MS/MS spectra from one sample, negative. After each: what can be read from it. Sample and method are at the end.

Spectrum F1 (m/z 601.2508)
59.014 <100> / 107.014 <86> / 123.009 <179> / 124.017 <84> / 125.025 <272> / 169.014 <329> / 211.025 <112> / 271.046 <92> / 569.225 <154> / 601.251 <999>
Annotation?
Likely formula C28H42O14 ([M-H]-, ion C28H41O14-). Estimated probability 0.82. Energy setting: 27.5.
Assigned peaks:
601.251 = precursor
569.225 = C27H37O13- (loss of CH4O)
271.046 = C11H11O8-
211.025 = C9H7O6-
169.014 = C7H5O5-
125.025 = C6H5O3-
124.017 = C6H4O3-•
59.014 = C2H3O2-

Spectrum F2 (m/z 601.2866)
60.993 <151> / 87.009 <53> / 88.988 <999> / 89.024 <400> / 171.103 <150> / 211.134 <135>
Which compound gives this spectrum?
Tentative formulas, best first: C29H45O13- (76% of fragment height). Top candidate: [M-H]- of C29H46O13. Under C29H45O13-: fragment formulas: 211.134 C12H19O3-, 171.103 C9H15O3-, 89.024 C3H5O3-, 88.988 C2HO4-, 87.009 C3H3O3-, 60.993 CHO3-. Energy setting: 27.5.

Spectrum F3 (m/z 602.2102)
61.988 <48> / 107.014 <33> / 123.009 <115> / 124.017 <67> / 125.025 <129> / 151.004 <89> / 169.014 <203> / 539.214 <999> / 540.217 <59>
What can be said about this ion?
Tentative formulas, best first: C26H36NO15- (95% of fragment height). Under C26H36NO15-: main product ions: 169.014 C7H5O5-, 125.025 C6H5O3-. Energy setting: 27.5.

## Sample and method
Source given for the study: Stachyurus yunnanensis
MS platform: Q Exactive
Data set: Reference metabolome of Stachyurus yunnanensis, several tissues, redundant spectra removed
